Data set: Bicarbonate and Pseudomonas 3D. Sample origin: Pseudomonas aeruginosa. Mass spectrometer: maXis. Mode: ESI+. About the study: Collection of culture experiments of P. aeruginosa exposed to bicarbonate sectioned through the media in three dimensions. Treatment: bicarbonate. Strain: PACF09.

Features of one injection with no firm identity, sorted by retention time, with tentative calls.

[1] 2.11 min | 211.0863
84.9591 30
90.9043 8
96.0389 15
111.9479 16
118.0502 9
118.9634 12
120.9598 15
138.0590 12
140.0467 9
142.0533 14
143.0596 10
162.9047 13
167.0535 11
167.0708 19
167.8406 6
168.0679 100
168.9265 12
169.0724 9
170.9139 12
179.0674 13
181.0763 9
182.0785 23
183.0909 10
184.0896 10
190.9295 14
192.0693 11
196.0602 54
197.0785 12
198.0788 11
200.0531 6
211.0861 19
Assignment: Likely formula C13H10N2O ([M+H]+, ion C13H11N2O+). Much of the strong signal is not assigned to this ion.

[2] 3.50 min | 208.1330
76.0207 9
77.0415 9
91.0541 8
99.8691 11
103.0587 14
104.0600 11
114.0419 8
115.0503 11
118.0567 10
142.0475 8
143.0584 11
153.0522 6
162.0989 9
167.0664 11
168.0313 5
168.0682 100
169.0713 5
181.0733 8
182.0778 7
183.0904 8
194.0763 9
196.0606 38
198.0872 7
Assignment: Best ion formula, uncertain: C12H18NO2+. This scan alone may not settle the call. Much of the strong signal is not assigned to this ion.

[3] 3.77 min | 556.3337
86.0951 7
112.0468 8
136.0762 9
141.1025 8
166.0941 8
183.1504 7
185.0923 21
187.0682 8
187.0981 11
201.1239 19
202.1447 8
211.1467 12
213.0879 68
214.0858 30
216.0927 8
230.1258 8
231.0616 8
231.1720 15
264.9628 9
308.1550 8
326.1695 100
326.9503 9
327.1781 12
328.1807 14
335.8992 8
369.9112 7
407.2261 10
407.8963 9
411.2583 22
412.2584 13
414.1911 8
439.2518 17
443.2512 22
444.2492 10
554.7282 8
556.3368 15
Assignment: Best ion formula, uncertain: C26H46N5O8+. (p = 0.61).
Fragment ions: 86.0951 = C5H12N+; 136.0762 = C8H10NO+; 141.1025 = C7H13N2O+; 185.0923 = C8H13N2O3+; 187.0981 = C10H11N4+; 201.1239 = C9H17N2O3+; 202.1447 = C10H20NO3+; 211.1467 = C16H19+; 213.0879 = C9H13N2O4+; 214.0858 = C13H12NO2+; 231.0616 = C8H11N2O6+; 231.1720 = C14H21N3+•; 308.1550 = C10H22N5O6+; 326.1695 = C15H24N3O5+; 328.1807 = C10H26N5O7+; 407.2261 = C20H31N4O5+; 411.2583 = C20H35N4O5+; 412.2584 = C24H34N3O3+; 439.2518 = C21H35N4O6+; 444.2492 = C24H34N3O5+; 556.3368 = C26H46N5O8+ precursor

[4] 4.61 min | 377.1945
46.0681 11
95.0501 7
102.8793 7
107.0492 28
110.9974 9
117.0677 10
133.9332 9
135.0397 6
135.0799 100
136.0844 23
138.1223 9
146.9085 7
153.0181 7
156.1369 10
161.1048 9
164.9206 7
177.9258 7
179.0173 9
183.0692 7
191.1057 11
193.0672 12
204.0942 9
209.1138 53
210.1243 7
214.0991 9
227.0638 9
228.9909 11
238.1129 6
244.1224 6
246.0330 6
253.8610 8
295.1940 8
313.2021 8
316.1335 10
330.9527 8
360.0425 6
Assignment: [M+H]+ of C21H28O6, probably Bisphenol A bis(2,3-dihydroxypropyl) ether, CC(C)(c1ccc(OCC(O)CO)cc1)c1ccc(OCC(O)CO)cc1. (p = 0.84).
Fragment ions: 95.0501 = C6H7O+; 107.0492 = C7H7O+; 135.0799 = C9H11O+; 153.0181 = C7H5O4+; 191.1057 = C12H15O2+
Chance of each structure for C21H28O6 [M+H]+: Bisphenol A bis(2,3-dihydroxypropyl) ether, CC(C)(c1ccc(OCC(O)CO)cc1)c1ccc(OCC(O)CO)cc1, p=0.84; none of these, p=0.16

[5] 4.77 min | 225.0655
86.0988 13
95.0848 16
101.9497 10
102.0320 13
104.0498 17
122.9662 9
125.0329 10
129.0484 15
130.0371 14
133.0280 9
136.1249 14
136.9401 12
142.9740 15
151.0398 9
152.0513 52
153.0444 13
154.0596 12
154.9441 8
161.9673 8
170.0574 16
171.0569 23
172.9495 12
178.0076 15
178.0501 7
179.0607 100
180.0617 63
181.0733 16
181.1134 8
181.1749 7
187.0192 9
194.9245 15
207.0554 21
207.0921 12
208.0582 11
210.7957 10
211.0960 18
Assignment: [M+H]+ of C13H8N2O2; best candidate, uncertain: phenazine-1-carboxylic acid, O=C(O)c1cccc2nc3ccccc3nc12. Much of the strong signal is not assigned to this ion.

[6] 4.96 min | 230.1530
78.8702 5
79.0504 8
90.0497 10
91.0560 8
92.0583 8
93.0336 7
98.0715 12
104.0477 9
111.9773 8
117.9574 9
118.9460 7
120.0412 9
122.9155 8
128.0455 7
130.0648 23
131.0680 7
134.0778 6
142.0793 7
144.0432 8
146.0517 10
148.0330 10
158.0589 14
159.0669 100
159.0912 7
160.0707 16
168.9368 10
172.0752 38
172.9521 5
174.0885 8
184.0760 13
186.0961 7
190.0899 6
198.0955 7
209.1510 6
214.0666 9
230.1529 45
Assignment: Likely formula C15H19NO ([M+H]+, ion C15H20NO+). (p = 0.85).
Fragment ions: 93.0336 = C6H5O+; 130.0648 = C9H8N+; 144.0432 = C9H6NO+ loss of C6H14; 158.0589 = C10H8NO+ loss of C5H12; 159.0669 = C10H9NO+•; 172.0752 = C11H10NO+ loss of C4H10; 230.1529 = C15H20NO+ precursor
Chance of each structure for C15H19NO [M+H]+: 2-hexyl-1H-quinolin-4-one, CCCCCCc1cc(=O)c2ccccc2[nH]1 (in silico), p=0.11; 2-(2,3-dimethylbutyl)quinoline-4-one, CC(C)C(C)Cc1cc(=O)c2ccccc2[nH]1, p=0.06; none of these, p=0.83

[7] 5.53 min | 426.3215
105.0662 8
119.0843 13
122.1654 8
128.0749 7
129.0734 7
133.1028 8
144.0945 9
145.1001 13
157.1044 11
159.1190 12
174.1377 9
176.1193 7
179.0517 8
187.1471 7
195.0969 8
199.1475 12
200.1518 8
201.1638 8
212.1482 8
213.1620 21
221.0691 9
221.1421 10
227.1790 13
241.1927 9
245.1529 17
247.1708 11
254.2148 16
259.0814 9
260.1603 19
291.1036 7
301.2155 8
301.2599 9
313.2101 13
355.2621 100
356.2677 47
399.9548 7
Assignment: Tentatively cholic acid, CC(CCC(=O)O)C1CCC2C3C(O)CC4CC(O)CCC4(C)C3CC(O)C12C or a related isomer (C24H40O5, [M+NH4]+). (p = 0.65).
Fragment ions: 119.0843 = C9H11+; 145.1001 = C11H13+; 187.1471 = C14H19+; 199.1475 = C15H19+; 201.1638 = C15H21+; 213.1620 = C16H21+; 227.1790 = C17H23+; 355.2621 = C24H35O2+ loss of H9NO3
Chance of each structure for C24H40O5 [M+NH4]+: cholic acid, CC(CCC(=O)O)C1CCC2C3C(O)CC4CC(O)CCC4(C)C3CC(O)C12C, p=0.12; 1beta,3alpha,7alpha-Trihydroxy-5beta-cholan-24-oic Acid, CC(CCC(=O)O)C1CCC2C3C(O)CC4CC(O)CC(O)C4(C)C3CCC12C, p=0.09; avicholic acid, CC(CCC(=O)O)C1C(O)CC2C3C(O)CC4CC(O)CCC4(C)C3CCC21C, p=0.06; CC(CCC(=O)O)C1CCC2C3C(O)CC4CC(O)CCC4(C)C3C(O)CC12C, p=0.06; CC(C(=O)O)C(C)C1CCC2C3C(O)CC4CC(O)CCC4(C)C3CC(O)C12C, p=0.04; none of these, p=0.63

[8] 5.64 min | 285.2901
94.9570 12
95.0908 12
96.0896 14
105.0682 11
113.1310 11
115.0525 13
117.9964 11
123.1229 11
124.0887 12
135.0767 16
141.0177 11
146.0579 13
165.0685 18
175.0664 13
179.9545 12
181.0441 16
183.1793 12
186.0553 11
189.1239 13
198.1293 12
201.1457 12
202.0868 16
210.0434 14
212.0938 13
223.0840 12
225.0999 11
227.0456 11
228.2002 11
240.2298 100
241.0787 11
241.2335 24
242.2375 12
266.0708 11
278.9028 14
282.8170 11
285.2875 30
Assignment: Best ion formula, uncertain: C17H37N2O+. Much of the strong signal is not assigned to this ion.

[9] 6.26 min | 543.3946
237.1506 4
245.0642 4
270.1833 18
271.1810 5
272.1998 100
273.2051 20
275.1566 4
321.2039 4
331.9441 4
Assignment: Best ion formula, uncertain: C36H51N2O2+. This scan alone may not settle the call. (p = 0.83).
Fragment ions: 270.1833 = C18H24NO+; 271.1810 = C17H23N2O+; 272.1998 = C18H26NO+

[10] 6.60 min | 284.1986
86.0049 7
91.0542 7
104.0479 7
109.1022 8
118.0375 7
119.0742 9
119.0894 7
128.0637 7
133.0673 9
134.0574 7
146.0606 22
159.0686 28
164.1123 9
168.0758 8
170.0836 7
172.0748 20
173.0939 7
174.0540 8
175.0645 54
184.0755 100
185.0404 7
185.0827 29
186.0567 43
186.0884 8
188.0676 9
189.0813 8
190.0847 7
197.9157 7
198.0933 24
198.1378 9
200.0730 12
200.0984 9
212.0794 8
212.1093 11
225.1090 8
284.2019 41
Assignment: Fragments with one fitting formula: 109.1022 C8H13+, 91.0542 C7H7+. No formula scored well. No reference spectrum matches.

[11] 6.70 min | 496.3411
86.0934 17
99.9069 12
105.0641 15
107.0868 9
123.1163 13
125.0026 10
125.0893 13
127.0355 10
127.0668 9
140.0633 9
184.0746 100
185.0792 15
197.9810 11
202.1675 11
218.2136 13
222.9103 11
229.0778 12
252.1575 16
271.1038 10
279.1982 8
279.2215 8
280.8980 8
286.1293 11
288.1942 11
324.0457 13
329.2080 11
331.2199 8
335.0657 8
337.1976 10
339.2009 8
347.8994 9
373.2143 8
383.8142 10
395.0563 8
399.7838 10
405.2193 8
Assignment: Best ion formula, uncertain: C24H51NO7P+.

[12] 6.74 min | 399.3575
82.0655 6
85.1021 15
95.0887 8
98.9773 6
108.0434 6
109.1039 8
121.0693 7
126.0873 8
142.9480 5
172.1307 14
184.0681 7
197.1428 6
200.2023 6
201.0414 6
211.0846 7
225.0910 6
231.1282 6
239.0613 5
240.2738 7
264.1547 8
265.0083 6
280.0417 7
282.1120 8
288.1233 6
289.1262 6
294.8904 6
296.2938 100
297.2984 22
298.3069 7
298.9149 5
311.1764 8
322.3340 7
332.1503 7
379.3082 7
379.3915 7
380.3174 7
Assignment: Likely formula C23H46N2O3 ([M+H]+, ion C23H47N2O3+). (p = 0.90).
Fragment ions: 82.0655 = C5H8N+; 85.1021 = C6H13+; 108.0434 = C6H6NO+; 296.2938 = C19H38NO+
Chance of each structure for C23H46N2O3 [M+H]+: pendecamaine, CCCCCCCCCCCCCCCC(=O)NCCC[N+](C)(C)CC(=O)[O-], p=0.50; none of these, p=0.50

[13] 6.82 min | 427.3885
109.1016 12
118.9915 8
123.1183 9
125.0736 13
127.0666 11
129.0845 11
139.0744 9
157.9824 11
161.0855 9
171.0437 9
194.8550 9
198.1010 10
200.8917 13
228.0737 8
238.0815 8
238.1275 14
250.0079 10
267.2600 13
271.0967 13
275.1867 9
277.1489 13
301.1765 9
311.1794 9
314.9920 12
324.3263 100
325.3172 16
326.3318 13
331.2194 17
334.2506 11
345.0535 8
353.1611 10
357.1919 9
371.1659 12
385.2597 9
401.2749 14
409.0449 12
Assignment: Best ion formula, uncertain: C25H51N2O3+. This scan alone may not settle the call. Much of the strong signal is not assigned to this ion.

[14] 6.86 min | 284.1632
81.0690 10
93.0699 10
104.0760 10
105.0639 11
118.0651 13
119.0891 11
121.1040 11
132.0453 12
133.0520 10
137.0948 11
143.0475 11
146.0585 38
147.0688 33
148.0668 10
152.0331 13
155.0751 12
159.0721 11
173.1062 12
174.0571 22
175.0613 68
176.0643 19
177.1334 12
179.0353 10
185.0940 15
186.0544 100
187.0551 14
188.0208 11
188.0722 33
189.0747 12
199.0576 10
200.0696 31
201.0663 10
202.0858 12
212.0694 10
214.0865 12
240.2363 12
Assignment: Fragments with one fitting formula: 118.0651 C8H8N+, 93.0699 C7H9+. No formula scored well. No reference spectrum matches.

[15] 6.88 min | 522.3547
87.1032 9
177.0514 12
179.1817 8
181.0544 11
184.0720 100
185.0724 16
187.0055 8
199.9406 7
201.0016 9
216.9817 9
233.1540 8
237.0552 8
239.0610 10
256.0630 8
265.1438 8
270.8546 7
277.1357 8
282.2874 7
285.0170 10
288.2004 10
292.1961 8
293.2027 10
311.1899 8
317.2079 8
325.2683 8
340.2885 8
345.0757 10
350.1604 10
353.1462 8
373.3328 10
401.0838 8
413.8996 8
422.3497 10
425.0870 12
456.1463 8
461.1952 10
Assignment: Best ion formula, uncertain: C26H53NO7P+. (p = 0.89).
Fragment ions: 184.0720 = C5H15NO4P+; 233.1540 = C15H21O2+; 265.1438 = C15H21O4+

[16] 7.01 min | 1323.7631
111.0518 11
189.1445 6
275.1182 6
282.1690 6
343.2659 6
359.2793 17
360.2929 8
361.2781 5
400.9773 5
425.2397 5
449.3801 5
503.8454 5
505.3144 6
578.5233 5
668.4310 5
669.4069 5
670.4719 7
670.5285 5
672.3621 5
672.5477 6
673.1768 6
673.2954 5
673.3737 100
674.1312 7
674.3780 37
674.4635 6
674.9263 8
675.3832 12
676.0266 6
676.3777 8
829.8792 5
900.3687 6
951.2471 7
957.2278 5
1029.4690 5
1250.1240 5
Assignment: Best ion formula, uncertain: C64H116NaO26+. Another ion of the same compound would help confirm this. Much of the strong signal is not assigned to this ion.
